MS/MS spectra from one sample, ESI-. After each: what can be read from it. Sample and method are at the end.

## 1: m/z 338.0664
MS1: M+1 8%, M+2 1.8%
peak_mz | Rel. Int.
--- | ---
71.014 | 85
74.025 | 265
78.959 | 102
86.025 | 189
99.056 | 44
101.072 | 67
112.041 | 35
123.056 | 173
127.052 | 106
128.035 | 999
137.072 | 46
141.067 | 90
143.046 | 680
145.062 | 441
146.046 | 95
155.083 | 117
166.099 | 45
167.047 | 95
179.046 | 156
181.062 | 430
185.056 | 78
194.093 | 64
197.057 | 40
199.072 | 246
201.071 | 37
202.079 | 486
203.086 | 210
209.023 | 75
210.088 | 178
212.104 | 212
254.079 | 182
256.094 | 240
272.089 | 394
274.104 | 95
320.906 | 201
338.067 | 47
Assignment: [M-H]- of C10H17N3O8S; a weak lead is NC(CCC(=O)NC(CS(=O)O)C(=O)NCC(=O)O)C(=O)O or something close to it. Class: Carboxylic acids and derivatives. Confidence 0.69. Elutes at 334 s. CE 30.
Peak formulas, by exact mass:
  338.067 C10H16N3O8S- precursor
  274.104 C10H16N3O6- (O2S lost)
  272.089 C10H14N3O6- (H2O2S lost)
  256.094 C10H14N3O5- (H2O3S lost)
  254.079 C10H12N3O5- (H4O3S lost)
  212.104 C9H14N3O3-
  210.088 C9H12N3O3-
  209.023 C5H9N2O5S-
  199.072 C8H11N2O4-
  194.093 C9H12N3O2-
  185.056 C7H9N2O4-
  181.062 C8H9N2O3-
  179.046 C8H7N2O3-
  167.047 C7H7N2O3-
  166.099 C8H12N3O-
  155.083 C7H11N2O2-
  146.046 C5H8NO4-
  145.062 C5H9N2O3-
  143.046 C5H7N2O3-
  141.067 C6H9N2O2-
  137.072 C7H9N2O-
  128.035 C5H6NO3-
  127.052 C5H7N2O2-
  123.056 C6H7N2O-
  101.072 C4H9N2O-
  99.056 C4H7N2O-
  86.025 C3H4NO2-
  74.025 C2H4NO2-
  71.014 C3H3O2-
Possible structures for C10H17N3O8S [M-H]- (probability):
  NC(CCC(=O)NC(CS(=O)O)C(=O)NCC(=O)O)C(=O)O: 0.69
  none of these: 0.31

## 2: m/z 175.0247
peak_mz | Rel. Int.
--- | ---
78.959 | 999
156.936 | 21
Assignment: Ion formula probably C6H7O6-. A better scan would help confirm this. Much of the strong signal is not assigned to this ion. Elutes at 334 s. CE 30.

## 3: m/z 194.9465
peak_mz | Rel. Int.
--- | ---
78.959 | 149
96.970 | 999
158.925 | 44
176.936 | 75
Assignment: Likely inorganic or metal-containing ion. Confidence 0.80. Elutes at 337 s. CE 30.

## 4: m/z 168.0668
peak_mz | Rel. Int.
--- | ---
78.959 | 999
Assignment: Likely inorganic or metal-containing ion. A better scan would help confirm this. Confidence 0.78. The spectrum may be mixed. Elutes at 340 s. CE 30.

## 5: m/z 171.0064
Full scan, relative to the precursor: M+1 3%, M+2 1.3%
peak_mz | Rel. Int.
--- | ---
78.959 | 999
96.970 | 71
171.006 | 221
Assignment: Composition C3H8O6P-; not identified further. May be an in-source fragment. Confidence 0.99. Elutes at 341 s. CE 30.
Peak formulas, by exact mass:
  171.006 C3H8O6P- precursor
  96.970 H2O4P- (C3H6O2 lost)
  78.959 O3P- (C3H8O3 lost)

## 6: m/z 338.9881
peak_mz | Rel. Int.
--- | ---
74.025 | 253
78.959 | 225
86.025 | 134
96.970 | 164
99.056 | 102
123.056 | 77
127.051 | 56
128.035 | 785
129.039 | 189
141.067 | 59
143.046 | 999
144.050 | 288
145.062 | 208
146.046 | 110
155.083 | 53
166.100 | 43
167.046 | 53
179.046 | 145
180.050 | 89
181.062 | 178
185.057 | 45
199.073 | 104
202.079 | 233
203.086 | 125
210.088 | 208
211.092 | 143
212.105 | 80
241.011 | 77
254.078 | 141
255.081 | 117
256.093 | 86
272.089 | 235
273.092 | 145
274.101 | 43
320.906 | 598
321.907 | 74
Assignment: Low-mass fragments fit 143.046 C5H7N2O3-, 128.035 C5H6NO3-, 127.051 C5H7N2O2-, 123.056 C6H7N2O-, 99.056 C4H7N2O-, 86.025 C3H4NO2-, 74.025 C2H4NO2-. Often a marker: 74.025 (glycinate); isomers are possible. Elutes at 338 s. CE 30.

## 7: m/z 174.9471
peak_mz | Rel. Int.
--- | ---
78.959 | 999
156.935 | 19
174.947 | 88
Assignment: Likely inorganic or metal-containing ion. Confidence 0.80. Elutes at 337 s. CE 30.

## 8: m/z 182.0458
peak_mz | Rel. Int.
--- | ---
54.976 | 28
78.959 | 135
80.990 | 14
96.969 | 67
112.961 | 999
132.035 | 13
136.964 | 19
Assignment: Ion formula probably C8H8NO4-. This ion alone may not settle the call. Much of the strong signal is not assigned to this ion. Elutes at 338 s. CE 30.

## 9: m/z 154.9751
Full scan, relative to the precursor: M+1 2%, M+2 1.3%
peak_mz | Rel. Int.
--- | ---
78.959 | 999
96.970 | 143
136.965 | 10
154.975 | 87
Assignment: [M-H]- of C2H5O6P, probably 2-Phosphoglycolic Acid, O=C(O)COP(=O)(O)O. Class: Organic phosphoric acids and derivatives. Confidence 0.82. Elutes at 334 s. CE 30.
Peak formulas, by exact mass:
  154.975 C2H4O6P- precursor
  96.970 H2O4P- dihydrogen phosphate
  78.959 O3P- metaphosphate
Possible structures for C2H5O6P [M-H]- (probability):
  2-Phosphoglycolic Acid, O=C(O)COP(=O)(O)O: 0.82
  none of these: 0.18

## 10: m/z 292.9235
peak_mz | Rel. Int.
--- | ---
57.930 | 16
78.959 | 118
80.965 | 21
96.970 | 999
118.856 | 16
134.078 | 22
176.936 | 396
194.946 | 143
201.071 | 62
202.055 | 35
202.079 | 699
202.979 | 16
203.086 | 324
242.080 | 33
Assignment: Likely inorganic or metal-containing ion. Confidence 0.80. Elutes at 339 s. CE 30.

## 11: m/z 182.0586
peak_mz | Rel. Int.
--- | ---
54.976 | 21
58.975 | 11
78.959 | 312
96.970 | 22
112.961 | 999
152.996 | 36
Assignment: Ion formula probably C5H13NO4P-. This ion alone may not settle the call. Much of the strong signal is not assigned to this ion. The spectrum may be mixed. Elutes at 339 s. CE 30.

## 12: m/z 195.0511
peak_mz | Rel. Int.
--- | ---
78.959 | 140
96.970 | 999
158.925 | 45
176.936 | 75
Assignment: Ion formula probably C6H11O7-. Much of the strong signal is not assigned to this ion. The spectrum may be mixed. Elutes at 335 s. CE 30.

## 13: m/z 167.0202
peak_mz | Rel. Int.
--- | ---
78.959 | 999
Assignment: Likely inorganic or metal-containing ion. A better scan would help confirm this. Confidence 0.78. The spectrum may be mixed. Elutes at 344 s. CE 30.

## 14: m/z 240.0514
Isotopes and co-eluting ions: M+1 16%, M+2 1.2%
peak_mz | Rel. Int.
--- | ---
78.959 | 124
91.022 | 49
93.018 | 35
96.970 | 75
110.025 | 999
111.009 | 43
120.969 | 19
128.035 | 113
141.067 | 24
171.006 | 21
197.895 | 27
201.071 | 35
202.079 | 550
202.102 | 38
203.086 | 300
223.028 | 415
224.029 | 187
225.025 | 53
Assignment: Ion formula probably C10H10NO6-. Elutes at 343 s. CE 30.

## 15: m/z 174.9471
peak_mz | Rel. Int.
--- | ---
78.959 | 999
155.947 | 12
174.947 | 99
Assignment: Likely inorganic or metal-containing ion. A better scan would help confirm this. Confidence 0.78. Elutes at 331 s. CE 30.

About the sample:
Instrument: Thermo Orbitrap Exploris 120
Study design: Untargeted metabolomics of wild-type and CRISPR TIGAR-knockout HT-29 Cl.16E goblet-like colon cells grown in bicarbonate-free DMEM with dialyzed serum. The design compares knockout with wild type, three biological replicates each, to see effects on the pentose phosphate pathway.
Preparation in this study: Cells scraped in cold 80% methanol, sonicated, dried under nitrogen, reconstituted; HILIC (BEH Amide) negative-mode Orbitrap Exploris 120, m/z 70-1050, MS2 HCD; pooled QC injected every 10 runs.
Run type: pooled QC
This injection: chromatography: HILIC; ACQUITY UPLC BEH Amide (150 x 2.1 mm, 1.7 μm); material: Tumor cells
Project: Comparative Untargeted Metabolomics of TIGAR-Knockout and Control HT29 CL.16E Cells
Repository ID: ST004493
